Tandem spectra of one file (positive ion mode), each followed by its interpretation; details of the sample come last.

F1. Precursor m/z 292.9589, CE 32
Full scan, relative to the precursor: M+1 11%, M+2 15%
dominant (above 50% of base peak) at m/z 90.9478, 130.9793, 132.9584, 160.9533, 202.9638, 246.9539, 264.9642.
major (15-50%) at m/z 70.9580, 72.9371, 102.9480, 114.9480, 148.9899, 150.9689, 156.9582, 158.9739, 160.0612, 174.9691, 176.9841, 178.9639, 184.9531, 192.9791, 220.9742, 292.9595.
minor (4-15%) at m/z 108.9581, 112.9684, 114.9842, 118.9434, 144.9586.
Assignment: Likely inorganic or metal-containing ion. It comes off at 1.3 min.

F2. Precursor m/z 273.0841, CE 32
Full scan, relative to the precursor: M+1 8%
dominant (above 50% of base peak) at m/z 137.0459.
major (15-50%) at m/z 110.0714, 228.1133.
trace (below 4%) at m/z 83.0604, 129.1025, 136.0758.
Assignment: Best ion formula, uncertain: C10H9N8O2+. It comes off at 1.3 min.

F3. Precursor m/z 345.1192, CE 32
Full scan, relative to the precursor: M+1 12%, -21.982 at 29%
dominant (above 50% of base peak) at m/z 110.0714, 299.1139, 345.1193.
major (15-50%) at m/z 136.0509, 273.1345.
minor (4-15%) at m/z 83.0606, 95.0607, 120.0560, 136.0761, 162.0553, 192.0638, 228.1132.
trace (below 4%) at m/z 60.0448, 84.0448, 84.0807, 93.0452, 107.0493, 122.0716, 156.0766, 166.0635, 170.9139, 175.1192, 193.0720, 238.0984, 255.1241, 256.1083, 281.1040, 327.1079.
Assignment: Fragment formulas: 299.1139 C15H15N4O3+, 136.0509 C6H6N3O+, 110.0714 C5H8N3+. Ion C16H17N4O5+, likely [M+H]+ of C16H16N4O5; structure open. Likely class: Carboxylic acids and derivatives. It comes off at 1.3 min.

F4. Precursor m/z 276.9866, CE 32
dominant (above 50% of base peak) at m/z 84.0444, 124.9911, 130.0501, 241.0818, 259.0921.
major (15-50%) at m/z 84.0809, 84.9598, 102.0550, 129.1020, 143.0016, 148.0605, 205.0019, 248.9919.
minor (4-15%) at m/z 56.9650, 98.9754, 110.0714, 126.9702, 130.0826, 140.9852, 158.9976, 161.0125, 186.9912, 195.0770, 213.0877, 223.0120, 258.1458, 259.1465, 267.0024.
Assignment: Likely calcium adduct ion: CaC7H9O9+. This scan alone may not settle the call. The spectrum may be mixed. It comes off at 1.3 min.

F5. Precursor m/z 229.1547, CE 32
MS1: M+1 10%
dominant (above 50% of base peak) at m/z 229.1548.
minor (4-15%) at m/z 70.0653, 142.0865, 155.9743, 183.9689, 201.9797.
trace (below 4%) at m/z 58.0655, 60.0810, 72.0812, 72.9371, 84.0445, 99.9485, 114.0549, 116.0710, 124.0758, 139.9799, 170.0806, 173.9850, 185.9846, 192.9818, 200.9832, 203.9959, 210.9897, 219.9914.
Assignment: Main product ions: 142.0865 C7H12NO2+, 124.0758 C7H10NO+, 114.0549 C5H8NO2+, 84.0445 C4H6NO+, 70.0653 C4H8N+, 60.0810 C3H10N+. Best ion formula, uncertain: C11H21N2O3+. It comes off at 1.3 min.

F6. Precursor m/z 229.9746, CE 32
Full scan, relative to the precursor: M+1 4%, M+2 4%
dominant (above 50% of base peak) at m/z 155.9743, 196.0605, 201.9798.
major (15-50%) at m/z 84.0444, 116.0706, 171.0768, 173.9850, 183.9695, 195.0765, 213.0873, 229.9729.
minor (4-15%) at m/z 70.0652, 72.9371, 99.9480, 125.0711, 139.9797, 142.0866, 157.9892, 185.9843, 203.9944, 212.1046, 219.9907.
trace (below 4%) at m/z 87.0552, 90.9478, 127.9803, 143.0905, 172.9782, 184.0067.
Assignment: Likely iron adduct ion: FeC6H8NO5+. It comes off at 1.3 min.

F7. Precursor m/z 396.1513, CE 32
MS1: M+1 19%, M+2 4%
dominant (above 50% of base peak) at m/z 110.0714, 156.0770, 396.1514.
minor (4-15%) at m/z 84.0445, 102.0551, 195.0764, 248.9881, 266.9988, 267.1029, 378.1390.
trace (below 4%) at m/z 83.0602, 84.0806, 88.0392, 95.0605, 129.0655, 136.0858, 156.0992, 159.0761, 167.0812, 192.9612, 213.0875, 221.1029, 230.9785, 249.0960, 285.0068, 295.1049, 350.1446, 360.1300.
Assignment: Fragments: 156.0770 C6H10N3O2+, 110.0714 C5H8N3+. Tentatively NC(CCC(=O)O)C(=O)NC(CCC(=O)O)C(=O)NC(Cc1cnc[nH]1)C(=O)O or a related isomer (C16H23N5O8, [M+H-H2O]+). It comes off at 1.3 min.
Ranked candidates: NC(CCC(=O)O)C(=O)NC(CCC(=O)O)C(=O)NC(Cc1cnc[nH]1)C(=O)O as [M+H-H2O]+, p=0.30; O=C(O)CCC(NC(=O)C1CCC(=O)N1)C(=O)NC(Cc1cnc[nH]1)C(=O)O as [M+H]+ (in silico), p=0.09; none of these, p=0.61

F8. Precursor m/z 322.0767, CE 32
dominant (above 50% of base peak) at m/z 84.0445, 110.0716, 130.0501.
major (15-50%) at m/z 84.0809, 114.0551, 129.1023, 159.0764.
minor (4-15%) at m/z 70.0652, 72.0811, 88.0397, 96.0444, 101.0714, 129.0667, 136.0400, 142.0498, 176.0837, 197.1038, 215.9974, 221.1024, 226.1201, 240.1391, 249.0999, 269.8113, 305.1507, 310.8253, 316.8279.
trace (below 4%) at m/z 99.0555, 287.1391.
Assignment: Best ion formula, uncertain: C11H16NO10+. Likely class: Carboxylic acids and derivatives. This scan alone may not settle the call. The spectrum may be mixed. It comes off at 1.3 min.

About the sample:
Species: Homo sapiens
MS platform: Thermo Q Exactive HF-X Orbitrap
Preparation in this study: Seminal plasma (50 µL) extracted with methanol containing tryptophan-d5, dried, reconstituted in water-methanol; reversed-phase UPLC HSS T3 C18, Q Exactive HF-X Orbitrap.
Run details: material: seminal plasma; clinical group: low semen quality; birth outcome: Not-live birth; chromatography: Reversed phase; Acquity UPLC HSS T3 C18 (100 x 2.1mm, 1.8um); seminal quality: LSQ
Dataset: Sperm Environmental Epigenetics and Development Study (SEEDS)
